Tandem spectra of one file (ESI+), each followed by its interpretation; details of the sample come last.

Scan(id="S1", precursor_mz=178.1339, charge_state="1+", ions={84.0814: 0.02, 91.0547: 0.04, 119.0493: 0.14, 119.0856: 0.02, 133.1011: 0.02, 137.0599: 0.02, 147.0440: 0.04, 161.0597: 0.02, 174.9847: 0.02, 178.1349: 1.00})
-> Ion formula probably C10H16N3+. This spectrum alone may not be enough to confirm it. RT = 1.4 min

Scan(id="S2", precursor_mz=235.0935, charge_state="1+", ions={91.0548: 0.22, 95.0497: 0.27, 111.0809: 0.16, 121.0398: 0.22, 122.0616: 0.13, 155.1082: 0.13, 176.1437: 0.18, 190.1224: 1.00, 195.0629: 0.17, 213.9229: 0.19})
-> Fragments with one fitting formula: 111.0809 C7H11O+, 95.0497 C6H7O+, 91.0548 C7H7+. RT = 1.4 min

Scan(id="S3", precursor_mz=248.1856, charge_state="1+", ions={85.0401: 0.20, 85.0653: (0.52, "C5H9O+"), 99.0444: (0.40, "C5H7O2+"), 107.0871: 0.22, 121.1014: (0.15, "C9H13+"), 125.0962: (0.24, "C8H13O+"), 149.0962: (0.17, "C10H13O+ (loss of C2H13NO3)"), 167.1066: (1.00, "C10H15O2+ (loss of C2H11NO2)"), 185.1172: (0.45, "C10H17O3+ (loss of C2H9NO)"), 195.1016: 0.33})
-> Ion C12H26NO4+, likely [M+NH4]+ of C12H22O4; structure open. RT = 1.4 min

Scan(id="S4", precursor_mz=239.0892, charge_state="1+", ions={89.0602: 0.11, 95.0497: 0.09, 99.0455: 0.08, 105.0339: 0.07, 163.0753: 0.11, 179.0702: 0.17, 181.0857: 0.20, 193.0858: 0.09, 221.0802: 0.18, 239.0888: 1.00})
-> Ranked ion formulas (unconfirmed): C6H16N4O4P+ (score 0.29, explains 71%). Fragments with one fitting formula: 95.0497 C6H7O+, 89.0602 C4H9O2+. RT = 1.4 min

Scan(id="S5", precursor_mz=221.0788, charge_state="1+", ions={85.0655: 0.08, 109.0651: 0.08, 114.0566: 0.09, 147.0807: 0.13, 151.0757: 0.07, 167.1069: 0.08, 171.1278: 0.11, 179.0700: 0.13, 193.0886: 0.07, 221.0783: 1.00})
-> Ion formula C10H14NaO4+; adduct and structure open. Another ion of the same compound would help confirm this. RT = 1.4 min

Scan(id="S6", precursor_mz=515.1734, charge_state="1+", ions={140.0685: 0.04, 220.0741: (0.07, "C12H12O4+•"), 221.0812: (0.02, "C12H13O4+"), 225.1120: (0.01, "C12H17O4+"), 283.1544: (0.01, "C15H23O5+"), 317.0840: (0.16, "C11H18NaO9+"), 318.0943: (0.02, "C13H18O9+•"), 383.1384: 0.02, 485.1678: 0.02, 515.1734: (1.00, "C21H32NaO13+ (precursor)")})
-> Ion C21H32NaO13+, likely [M+Na]+ of C21H32O13; structure open. A better scan would help confirm this. RT = 1.4 min

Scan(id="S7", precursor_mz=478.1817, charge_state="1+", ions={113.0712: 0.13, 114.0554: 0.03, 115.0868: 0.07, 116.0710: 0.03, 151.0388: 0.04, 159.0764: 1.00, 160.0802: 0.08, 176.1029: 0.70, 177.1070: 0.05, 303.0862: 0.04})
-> Ranked ion formulas (unconfirmed): C22H28N3O9+ (score 0.56, explains 88%). If right, neutral C22H27N3O9, [M+H]+. Under C22H28N3O9+: fragment formulas: 176.1029 C6H14N3O3+, 159.0764 C6H11N2O3+, 151.0388 C8H7O3+, 115.0868 C5H11N2O+, 113.0712 C5H9N2O+. RT = 1.4 min

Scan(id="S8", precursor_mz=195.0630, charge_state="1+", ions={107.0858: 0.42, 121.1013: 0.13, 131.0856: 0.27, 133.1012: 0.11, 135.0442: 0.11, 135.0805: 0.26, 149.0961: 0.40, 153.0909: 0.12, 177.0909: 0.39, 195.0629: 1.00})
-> Ion formula probably C8H12NaO4+. A better scan would help confirm this. RT = 1.4 min

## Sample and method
Species: Homo sapiens
Acquired on: Q Exactive
Material: skin swab
Data set: Wide MS Course Group 5 Person 1 through 2
